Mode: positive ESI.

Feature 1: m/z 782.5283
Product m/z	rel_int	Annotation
184.0732	0.71	C5H15NO4P+
219.0557	0.03
279.0969	0.05	C11H20O6P+
297.2774	0.07	C19H37O2+
369.3481	0.03
370.3543	0.06
430.3870	0.17	C25H52NO4+
561.4821	0.13
561.5168	0.02
599.4603	0.02
723.4534	0.04
742.5350	1.00
760.5510	0.69
764.5164	0.03
764.5279	0.03
Result: Best ion formula, uncertain: C43H77NO9P+. Elutes at 244 s.

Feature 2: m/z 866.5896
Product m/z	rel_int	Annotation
184.0722	0.19	C5H15NO4P+
644.4254	0.02
646.4072	0.02
681.5051	0.06
683.5179	0.02
738.5030	0.02
778.5362	0.03	C44H77NO8P+ (loss of C4H8O2)
780.5488	0.02
796.5461	0.06	C44H79NO9P+ (loss of C4H6O)
805.4947	0.09
807.5081	0.03
814.5591	0.45	C44H81NO10P+ (loss of C4H4)
830.5652	0.28	C48H81NO8P+ (loss of 2 H2O)
846.5635	0.04
848.5795	0.37	C48H83NO9P+ (loss of H2O)
864.5704	0.67
866.5883	1.00	C48H85NO10P+ precursor
Result: Best ion formula, uncertain: C48H85NO10P+. Elutes at 243 s.

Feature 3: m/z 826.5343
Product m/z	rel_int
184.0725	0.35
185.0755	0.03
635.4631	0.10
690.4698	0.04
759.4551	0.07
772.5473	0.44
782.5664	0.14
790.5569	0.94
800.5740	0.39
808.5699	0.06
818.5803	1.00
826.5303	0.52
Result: Best ion formula, uncertain: C48H77NO8P+. Much of the strong signal is not assigned to this ion. Elutes at 217 s.

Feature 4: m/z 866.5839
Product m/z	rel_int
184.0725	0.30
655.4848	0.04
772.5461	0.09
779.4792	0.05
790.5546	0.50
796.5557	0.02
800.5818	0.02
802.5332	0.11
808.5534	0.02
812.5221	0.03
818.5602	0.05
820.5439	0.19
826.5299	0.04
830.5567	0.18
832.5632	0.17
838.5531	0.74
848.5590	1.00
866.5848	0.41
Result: Neutral losses: C2H4 to 838.5531, C2H6O to 820.5439. No formula scored well. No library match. Elutes at 218 s.

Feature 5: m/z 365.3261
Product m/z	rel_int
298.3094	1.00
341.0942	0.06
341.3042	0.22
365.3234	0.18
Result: Tentative formulas, best first: C21H41N4O+ 0.11. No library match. Elutes at 224 s.

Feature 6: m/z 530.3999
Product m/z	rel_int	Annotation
140.1178	0.03
141.0912	0.03
155.1422	0.08	C10H19O+
159.1023	0.03
195.1000	0.02
313.2738	0.02
327.2560	0.05
341.2316	0.92	C19H33O5+
355.2832	0.79	C21H39O4+
369.2639	0.86	C21H37O5+
453.3511	0.04
530.4021	1.00	C29H56NO7+ precursor
Result: C29H56NO7+; most likely C29H52O7 as [M+NH4]+. No structure assigned. Elutes at 231 s.

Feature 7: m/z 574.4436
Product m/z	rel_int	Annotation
121.1023	0.03
135.1158	0.06	C10H15+
147.1147	0.05
151.1450	0.03
159.1232	0.03
161.1304	0.05
165.1677	0.03
175.1506	0.04
215.1805	0.04
233.2278	0.04
359.2874	0.03
367.3430	0.04
369.3511	1.00	C27H45+
373.3126	0.04
419.4223	0.04
437.4351	0.09	C29H57O2+
437.4594	0.03
483.4544	0.02
521.4634	0.04
539.4400	0.03
557.4592	0.26
574.4518	0.16	C35H60NO5+ precursor
Result: Best ion formula, uncertain: C35H60NO5+. Elutes at 256 s.

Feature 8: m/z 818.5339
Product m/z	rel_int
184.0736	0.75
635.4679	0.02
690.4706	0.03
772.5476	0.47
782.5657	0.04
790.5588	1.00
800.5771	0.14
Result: Best ion formula, uncertain: C44H78NNaO9P+. Another ion of the same compound would help confirm this. Elutes at 217 s.

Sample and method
Organism or sample type: Homo sapiens
Material: plasma
Project: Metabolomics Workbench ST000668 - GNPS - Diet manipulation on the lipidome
